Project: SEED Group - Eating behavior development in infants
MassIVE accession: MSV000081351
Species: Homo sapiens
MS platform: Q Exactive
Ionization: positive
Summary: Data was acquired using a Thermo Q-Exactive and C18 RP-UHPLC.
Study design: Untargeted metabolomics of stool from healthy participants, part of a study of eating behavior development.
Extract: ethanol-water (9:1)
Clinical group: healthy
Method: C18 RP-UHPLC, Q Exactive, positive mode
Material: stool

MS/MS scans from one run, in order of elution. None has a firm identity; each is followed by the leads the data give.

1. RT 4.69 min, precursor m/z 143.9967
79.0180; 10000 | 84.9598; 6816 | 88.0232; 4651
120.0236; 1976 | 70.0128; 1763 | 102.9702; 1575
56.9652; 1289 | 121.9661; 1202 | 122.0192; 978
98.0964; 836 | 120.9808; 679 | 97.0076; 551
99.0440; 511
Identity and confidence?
Low-mass fragments fit 79.0180 C5H3O+.

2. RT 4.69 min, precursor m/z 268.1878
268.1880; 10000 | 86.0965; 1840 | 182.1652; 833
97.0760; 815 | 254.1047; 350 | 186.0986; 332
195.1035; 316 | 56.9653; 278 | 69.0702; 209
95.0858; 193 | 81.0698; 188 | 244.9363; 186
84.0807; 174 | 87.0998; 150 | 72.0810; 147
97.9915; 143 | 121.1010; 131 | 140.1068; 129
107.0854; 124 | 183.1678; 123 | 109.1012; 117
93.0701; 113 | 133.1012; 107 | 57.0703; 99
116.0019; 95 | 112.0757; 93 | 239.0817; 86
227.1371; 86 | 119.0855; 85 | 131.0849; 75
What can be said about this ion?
Composition C13H27NNaO3+; not identified further. Another ion of the same compound would help confirm this.

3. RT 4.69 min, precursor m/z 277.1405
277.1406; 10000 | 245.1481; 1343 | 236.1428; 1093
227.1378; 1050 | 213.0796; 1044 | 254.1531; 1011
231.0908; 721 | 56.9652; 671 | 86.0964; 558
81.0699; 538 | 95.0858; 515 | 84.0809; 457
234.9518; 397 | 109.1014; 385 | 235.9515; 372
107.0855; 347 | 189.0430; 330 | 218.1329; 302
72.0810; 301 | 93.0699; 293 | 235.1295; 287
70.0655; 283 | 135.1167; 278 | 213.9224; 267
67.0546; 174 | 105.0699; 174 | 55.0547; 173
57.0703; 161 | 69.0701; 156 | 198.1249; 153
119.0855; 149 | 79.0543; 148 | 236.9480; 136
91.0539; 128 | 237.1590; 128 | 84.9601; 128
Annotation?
Precursor loses C2H2O to 235.1295. Low-mass fragments fit 135.1167 C10H15+, 119.0855 C9H11+, 109.1014 C8H13+, 107.0855 C8H11+, 105.0699 C8H9+, 95.0858 C7H11+, 93.0699 C7H9+, 91.0539 C7H7+, 86.0964 C5H12N+, 84.0809 C5H10N+, 81.0699 C6H9+, 79.0543 C6H7+, 72.0810 C4H10N+, 70.0655 C4H8N+, 69.0701 C5H9+, 67.0546 C5H7+, 57.0703 C4H9+, 55.0547 C4H7+. Possible markers: 86.0964 (leucine or isoleucine immonium), 84.0809 (lysine or pipecolate immonium), 70.0655 (proline immonium).

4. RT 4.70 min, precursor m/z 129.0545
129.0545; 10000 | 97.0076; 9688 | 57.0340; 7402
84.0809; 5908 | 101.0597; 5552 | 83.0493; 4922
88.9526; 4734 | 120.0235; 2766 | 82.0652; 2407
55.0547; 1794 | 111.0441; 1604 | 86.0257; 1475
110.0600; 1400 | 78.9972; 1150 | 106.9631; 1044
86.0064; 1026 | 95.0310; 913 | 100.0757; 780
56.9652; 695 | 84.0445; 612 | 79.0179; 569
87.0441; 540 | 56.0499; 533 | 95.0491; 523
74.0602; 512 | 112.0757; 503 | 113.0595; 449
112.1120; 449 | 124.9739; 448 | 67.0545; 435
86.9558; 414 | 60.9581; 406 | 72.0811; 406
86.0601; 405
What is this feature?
Precursor loses H2O to 111.0441, CO to 101.0597, CH2O2 to 83.0493, C2H2O3 to 55.0547. Low-mass fragments fit 111.0441 C6H7O2+, 101.0597 C5H9O2+, 95.0491 C6H7O+, 87.0441 C4H7O2+, 84.0445 C4H6NO+, 83.0493 C5H7O+, 57.0340 C3H5O+, 56.0499 C3H6N+, 55.0547 C4H7+.

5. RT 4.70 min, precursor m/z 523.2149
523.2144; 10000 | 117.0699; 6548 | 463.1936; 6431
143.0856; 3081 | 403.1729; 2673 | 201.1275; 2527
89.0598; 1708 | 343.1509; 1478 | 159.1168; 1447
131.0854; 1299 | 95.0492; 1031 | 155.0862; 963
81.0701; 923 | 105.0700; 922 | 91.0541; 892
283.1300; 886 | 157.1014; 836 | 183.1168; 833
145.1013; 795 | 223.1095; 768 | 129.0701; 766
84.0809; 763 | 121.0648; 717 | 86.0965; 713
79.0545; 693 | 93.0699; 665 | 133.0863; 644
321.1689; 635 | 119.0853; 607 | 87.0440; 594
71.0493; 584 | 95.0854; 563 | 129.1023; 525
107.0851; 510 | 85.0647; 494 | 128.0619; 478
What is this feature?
Precursor loses C2H4O2 to 463.1936, C6H12O6 to 343.1509. Low-mass fragments fit 159.1168 C12H15+, 157.1014 C12H13+, 155.0862 C12H11+, 145.1013 C11H13+, 143.0856 C11H11+, 131.0854 C10H11+, 129.1023 C6H13N2O+, 129.0701 C10H9+, 121.0648 C8H9O+, 119.0853 C9H11+, 117.0699 C9H9+, 107.0851 C8H11+, 105.0700 C8H9+, 95.0854 C7H11+, 95.0492 C6H7O+, 93.0699 C7H9+, 91.0541 C7H7+, 89.0598 C4H9O2+, 87.0440 C4H7O2+, 86.0965 C5H12N+, 85.0647 C5H9O+, 84.0809 C5H10N+, 81.0701 C6H9+, 79.0545 C6H7+, 71.0493 C4H7O+. Possible markers: 89.0598 (polyethylene glycol unit).

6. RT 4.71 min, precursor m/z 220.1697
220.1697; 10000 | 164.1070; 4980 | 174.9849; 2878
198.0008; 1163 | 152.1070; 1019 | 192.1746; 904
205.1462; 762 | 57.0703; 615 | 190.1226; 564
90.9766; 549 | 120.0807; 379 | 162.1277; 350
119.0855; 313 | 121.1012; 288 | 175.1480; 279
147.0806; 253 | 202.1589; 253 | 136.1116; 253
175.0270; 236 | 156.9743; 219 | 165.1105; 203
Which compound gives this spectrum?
Ion C14H22NO+, likely [M+H]+ of C14H21NO; structure open. (p = 0.81).
Peaks:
- m/z 57.0703 C4H9+
- m/z 119.0855 C9H11+
- m/z 120.0807 C8H10N+
- m/z 121.1012 C9H13+ (C5H9NO lost)
- m/z 136.1116 C9H14N+ (C5H8O lost)
- m/z 147.0806 C10H11O+ (C4H11N lost)
- m/z 152.1070 C9H14NO+ (C5H8 lost)
- m/z 162.1277 C11H16N+ (C3H6O lost)
- m/z 164.1070 C10H14NO+ (C4H8 lost)
- m/z 175.1480 C13H19+ (CH3NO lost)
- m/z 190.1226 C12H16NO+ (C2H6 lost)
- m/z 192.1746 C13H22N+ (CO lost)
- m/z 202.1589 C14H20N+ (H2O lost)
- m/z 205.1462 C13H19NO+•
- m/z 220.1697 precursor

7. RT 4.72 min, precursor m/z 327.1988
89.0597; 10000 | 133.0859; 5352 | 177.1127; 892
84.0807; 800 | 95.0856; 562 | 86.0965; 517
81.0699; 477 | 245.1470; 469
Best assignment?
Ion C18H31O3S+, likely [M+H]+ of C18H30O3S; structure open. A better scan would help confirm this. (p = 0.78).
Ranked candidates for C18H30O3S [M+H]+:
- 2-dodecylbenzenesulfonic acid, CCCCCCCCCCCCc1ccccc1S(=O)(=O)O 7%
- Dodecylbenzenesulfonic acid, CCCCCCCCCCCCc1ccc(S(=O)(=O)O)cc1 3%
- something else 90%
Peaks:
- m/z 81.0699 C6H9+
- m/z 95.0856 C7H11+

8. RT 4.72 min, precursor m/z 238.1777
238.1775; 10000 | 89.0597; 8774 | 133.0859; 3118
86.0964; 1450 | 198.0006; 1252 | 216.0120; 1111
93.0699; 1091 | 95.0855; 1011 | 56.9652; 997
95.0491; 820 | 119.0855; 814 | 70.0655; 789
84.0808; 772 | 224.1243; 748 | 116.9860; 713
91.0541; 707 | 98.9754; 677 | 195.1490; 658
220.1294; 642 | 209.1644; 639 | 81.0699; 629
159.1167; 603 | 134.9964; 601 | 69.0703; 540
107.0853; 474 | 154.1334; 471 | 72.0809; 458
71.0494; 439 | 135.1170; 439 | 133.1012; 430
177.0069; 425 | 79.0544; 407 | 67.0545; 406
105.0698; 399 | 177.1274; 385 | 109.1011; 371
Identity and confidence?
Ion C12H25NNaO2+, likely [M+Na]+ of C12H25NO2; structure open. Another ion of the same compound would help confirm this. (p = 0.89).
Peaks:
- m/z 67.0545 C5H7+
- m/z 69.0703 C5H9+
- m/z 70.0655 C4H8N+
- m/z 71.0494 C4H7O+
- m/z 72.0809 C4H10N+
- m/z 79.0544 C6H7+
- m/z 81.0699 C6H9+
- m/z 84.0808 C5H10N+
- m/z 86.0964 C5H12N+
- m/z 91.0541 C7H7+
- m/z 93.0699 C7H9+
- m/z 95.0491 C6H7O+
- m/z 95.0855 C7H11+
- m/z 105.0698 C8H9+
- m/z 107.0853 C8H11+
- m/z 109.1011 C8H13+
- m/z 119.0855 C9H11+
- m/z 135.1170 C10H15+
- m/z 238.1775 precursor

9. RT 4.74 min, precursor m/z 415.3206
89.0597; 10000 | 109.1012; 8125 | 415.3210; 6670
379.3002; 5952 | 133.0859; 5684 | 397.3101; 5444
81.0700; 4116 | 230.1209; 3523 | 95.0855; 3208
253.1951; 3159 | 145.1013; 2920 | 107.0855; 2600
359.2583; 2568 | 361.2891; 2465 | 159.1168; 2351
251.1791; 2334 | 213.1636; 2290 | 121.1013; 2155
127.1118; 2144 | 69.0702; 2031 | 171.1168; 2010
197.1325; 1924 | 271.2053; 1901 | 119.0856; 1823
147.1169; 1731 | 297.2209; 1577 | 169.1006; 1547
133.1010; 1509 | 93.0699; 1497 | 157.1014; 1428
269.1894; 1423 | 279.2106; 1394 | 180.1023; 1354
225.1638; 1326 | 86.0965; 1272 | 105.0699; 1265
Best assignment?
Precursor loses H2O to 397.3101, 2 H2O to 379.3002, 3 H2O to 361.2891, C4H8 to 359.2583. Low-mass fragments fit 171.1168 C13H15+, 169.1006 C13H13+, 159.1168 C12H15+, 157.1014 C12H13+, 147.1169 C11H15+, 145.1013 C11H13+, 127.1118 C8H15O+, 121.1013 C9H13+, 119.0856 C9H11+, 109.1012 C8H13+, 107.0855 C8H11+, 105.0699 C8H9+, 95.0855 C7H11+, 93.0699 C7H9+, 89.0597 C4H9O2+, 86.0965 C5H12N+, 81.0700 C6H9+, 69.0702 C5H9+. Possible markers: 89.0597 (polyethylene glycol unit).

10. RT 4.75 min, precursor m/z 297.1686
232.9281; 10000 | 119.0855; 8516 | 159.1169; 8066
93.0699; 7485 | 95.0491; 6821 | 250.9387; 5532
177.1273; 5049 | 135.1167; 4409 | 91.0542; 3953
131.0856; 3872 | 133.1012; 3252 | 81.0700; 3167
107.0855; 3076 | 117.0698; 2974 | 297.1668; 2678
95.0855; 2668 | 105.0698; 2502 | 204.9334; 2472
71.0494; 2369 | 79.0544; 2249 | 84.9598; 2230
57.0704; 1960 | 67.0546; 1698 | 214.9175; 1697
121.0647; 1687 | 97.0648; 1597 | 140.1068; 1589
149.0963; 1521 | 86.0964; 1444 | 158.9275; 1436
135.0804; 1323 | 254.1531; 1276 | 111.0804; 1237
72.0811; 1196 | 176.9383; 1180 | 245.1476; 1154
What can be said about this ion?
Precursor loses C6H10O5 to 135.1167. Low-mass fragments fit 159.1169 C12H15+, 149.0963 C10H13O+, 140.1068 C8H14NO+, 135.1167 C10H15+, 135.0804 C9H11O+, 131.0856 C10H11+, 121.0647 C8H9O+, 119.0855 C9H11+, 117.0698 C9H9+, 111.0804 C7H11O+, 107.0855 C8H11+, 105.0698 C8H9+, 97.0648 C6H9O+, 95.0855 C7H11+, 95.0491 C6H7O+, 93.0699 C7H9+, 91.0542 C7H7+, 86.0964 C5H12N+, 81.0700 C6H9+, 79.0544 C6H7+, 72.0811 C4H10N+, 71.0494 C4H7O+, 67.0546 C5H7+, 57.0704 C4H9+. Possible markers: 91.0542 (benzyl or tropylium).

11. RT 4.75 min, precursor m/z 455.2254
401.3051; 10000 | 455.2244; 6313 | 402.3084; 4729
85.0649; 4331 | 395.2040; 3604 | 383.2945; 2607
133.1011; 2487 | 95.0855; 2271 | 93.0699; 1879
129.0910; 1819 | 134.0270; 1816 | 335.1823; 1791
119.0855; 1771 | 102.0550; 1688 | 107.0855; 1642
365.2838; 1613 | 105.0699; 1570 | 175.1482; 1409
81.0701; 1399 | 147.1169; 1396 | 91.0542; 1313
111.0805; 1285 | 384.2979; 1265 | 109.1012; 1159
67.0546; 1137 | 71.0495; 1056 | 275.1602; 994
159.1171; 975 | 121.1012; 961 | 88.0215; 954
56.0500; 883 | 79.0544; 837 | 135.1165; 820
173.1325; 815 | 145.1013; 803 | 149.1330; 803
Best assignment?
Ion C21H36NaO9+, likely [M+Na]+ of C21H36O9; structure open. (p = 0.77).
Peaks:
- m/z 67.0546 C5H7+
- m/z 71.0495 C4H7O+
- m/z 79.0544 C6H7+
- m/z 81.0701 C6H9+
- m/z 85.0649 C5H9O+
- m/z 91.0542 C7H7+
- m/z 93.0699 C7H9+
- m/z 95.0855 C7H11+
- m/z 105.0699 C8H9+
- m/z 107.0855 C8H11+
- m/z 109.1012 C8H13+
- m/z 111.0805 C7H11O+
- m/z 119.0855 C9H11+
- m/z 121.1012 C9H13+
- m/z 129.0910 C7H13O2+
- m/z 135.1165 C10H15+
- m/z 145.1013 C11H13+
- m/z 147.1169 C11H15+
- m/z 149.1330 C11H17+
- m/z 159.1171 C12H15+
- m/z 173.1325 C13H17+
- m/z 175.1482 C13H19+
- m/z 335.1823 C17H28NaO5+
- m/z 395.2040 C19H32NaO7+ (C2H4O2 lost)
- m/z 455.2244 precursor

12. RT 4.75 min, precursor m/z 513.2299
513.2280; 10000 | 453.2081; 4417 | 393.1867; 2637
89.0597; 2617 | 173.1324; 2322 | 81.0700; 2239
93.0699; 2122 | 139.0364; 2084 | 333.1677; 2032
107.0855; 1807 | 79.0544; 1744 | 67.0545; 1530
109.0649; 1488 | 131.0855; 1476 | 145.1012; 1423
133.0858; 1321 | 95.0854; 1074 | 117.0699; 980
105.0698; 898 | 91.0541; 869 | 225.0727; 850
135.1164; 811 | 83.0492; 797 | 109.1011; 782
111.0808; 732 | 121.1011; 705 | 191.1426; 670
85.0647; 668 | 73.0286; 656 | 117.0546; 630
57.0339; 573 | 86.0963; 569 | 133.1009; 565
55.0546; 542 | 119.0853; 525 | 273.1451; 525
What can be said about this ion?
Precursor loses C2H4O2 to 453.2081, C6H12O6 to 333.1677. Low-mass fragments fit 173.1324 C13H17+, 145.1012 C11H13+, 135.1164 C10H15+, 131.0855 C10H11+, 121.1011 C9H13+, 119.0853 C9H11+, 117.0699 C9H9+, 117.0546 C5H9O3+, 111.0808 C7H11O+, 109.1011 C8H13+, 109.0649 C7H9O+, 107.0855 C8H11+, 105.0698 C8H9+, 95.0854 C7H11+, 93.0699 C7H9+, 91.0541 C7H7+, 89.0597 C4H9O2+, 86.0963 C5H12N+, 85.0647 C5H9O+, 83.0492 C5H7O+, 81.0700 C6H9+, 79.0544 C6H7+, 73.0286 C3H5O2+, 67.0545 C5H7+, 57.0339 C3H5O+, 55.0546 C4H7+. Possible markers: 91.0541 (benzyl or tropylium), 89.0597 (polyethylene glycol unit).

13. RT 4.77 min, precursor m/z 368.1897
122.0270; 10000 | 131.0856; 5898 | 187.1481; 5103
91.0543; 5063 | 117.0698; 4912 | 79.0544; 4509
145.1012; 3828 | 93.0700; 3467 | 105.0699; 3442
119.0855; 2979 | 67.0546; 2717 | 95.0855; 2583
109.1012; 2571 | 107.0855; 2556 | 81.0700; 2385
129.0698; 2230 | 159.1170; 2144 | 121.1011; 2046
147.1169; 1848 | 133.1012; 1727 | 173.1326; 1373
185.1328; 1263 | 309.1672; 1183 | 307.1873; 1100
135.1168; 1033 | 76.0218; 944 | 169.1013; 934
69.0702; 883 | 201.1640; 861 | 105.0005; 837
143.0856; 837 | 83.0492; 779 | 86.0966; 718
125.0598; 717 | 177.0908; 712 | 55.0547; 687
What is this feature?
Ion C19H30NO4S+, likely [M+H]+ of C19H29NO4S; structure open. (p = 0.81).
Peaks:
- m/z 55.0547 C4H7+
- m/z 67.0546 C5H7+
- m/z 69.0702 C5H9+
- m/z 76.0218 C2H6NS+
- m/z 79.0544 C6H7+
- m/z 81.0700 C6H9+
- m/z 83.0492 C5H7O+
- m/z 86.0966 C5H12N+
- m/z 91.0543 C7H7+
- m/z 93.0700 C7H9+
- m/z 95.0855 C7H11+
- m/z 105.0005 C3H5O2S+
- m/z 105.0699 C8H9+
- m/z 107.0855 C8H11+
- m/z 109.1012 C8H13+
- m/z 117.0698 C9H9+
- m/z 119.0855 C9H11+
- m/z 121.1011 C9H13+
- m/z 122.0270 C3H8NO2S+
- m/z 125.0598 C7H9O2+
- m/z 129.0698 C10H9+
- m/z 131.0856 C10H11+
- m/z 135.1168 C10H15+
- m/z 143.0856 C11H11+
- m/z 145.1012 C11H13+
- m/z 147.1169 C11H15+
- m/z 159.1170 C12H15+
- m/z 169.1013 C13H13+
- m/z 173.1326 C13H17+
- m/z 177.0908 C11H13O2+
- m/z 185.1328 C14H17+
- m/z 187.1481 C14H19+
- m/z 201.1640 C15H21+

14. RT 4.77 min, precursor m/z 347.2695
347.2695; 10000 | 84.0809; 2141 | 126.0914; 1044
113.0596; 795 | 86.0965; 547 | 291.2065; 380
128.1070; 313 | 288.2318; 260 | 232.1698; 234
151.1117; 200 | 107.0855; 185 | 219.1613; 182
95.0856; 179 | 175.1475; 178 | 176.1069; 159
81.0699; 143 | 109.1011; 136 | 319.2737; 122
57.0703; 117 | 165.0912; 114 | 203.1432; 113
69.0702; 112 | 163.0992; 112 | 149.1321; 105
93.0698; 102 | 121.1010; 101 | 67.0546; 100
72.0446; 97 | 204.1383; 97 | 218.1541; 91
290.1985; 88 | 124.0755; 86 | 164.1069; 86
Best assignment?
Candidate ion formulas, none certain: C21H35N2O2+ (score 0.55, explains 100%). Top candidate: [M+H]+ of C21H34N2O2. Assuming C21H35N2O2+: peaks explained: 319.2737 C20H35N2O+, 291.2065 C17H27N2O2+, 288.2318 C19H30NO+, 232.1698 C15H22NO+, 218.1541 C14H20NO+, 204.1383 C13H18NO+, 203.1432 C14H19O+, 176.1069 C11H14NO+, 175.1475 C13H19+, 165.0912 C10H13O2+, 164.1069 C10H14NO+, 151.1117 C10H15O+, 149.1321 C11H17+, 128.1070 C7H14NO+, 126.0914 C7H12NO+, 124.0755 C7H10NO+, 121.1010 C9H13+, 113.0596 C6H9O2+, 109.1011 C8H13+, 107.0855 C8H11+, 95.0856 C7H11+, 93.0698 C7H9+, 86.0965 C5H12N+, 84.0809 C5H10N+, 81.0699 C6H9+, 72.0446 C3H6NO+, 69.0702 C5H9+, 67.0546 C5H7+, 57.0703 C4H9+. Precursor loses C4H8 to 291.2065.

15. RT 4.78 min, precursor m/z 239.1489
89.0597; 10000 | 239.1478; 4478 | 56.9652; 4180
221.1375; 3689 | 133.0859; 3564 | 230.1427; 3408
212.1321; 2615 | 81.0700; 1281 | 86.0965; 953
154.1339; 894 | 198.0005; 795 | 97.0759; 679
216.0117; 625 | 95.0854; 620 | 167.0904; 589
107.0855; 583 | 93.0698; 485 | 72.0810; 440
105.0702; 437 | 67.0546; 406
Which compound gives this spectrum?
Ion C10H23O6+, likely [M+H]+ of C10H22O6; structure open. (p = 0.83).
Ranked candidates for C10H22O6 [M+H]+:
- pentaethylene glycol, OCCOCCOCCOCCOCCO 45%
- something else 55%
Peaks:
- m/z 67.0546 C5H7+
- m/z 81.0700 C6H9+
- m/z 89.0597 C4H9O2+
- m/z 93.0698 C7H9+
- m/z 95.0854 C7H11+
- m/z 105.0702 C8H9+
- m/z 107.0855 C8H11+
- m/z 167.0904 C6H15O5+ (C4H8O lost)
- m/z 221.1375 C10H21O5+ (H2O lost)
- m/z 239.1478 precursor
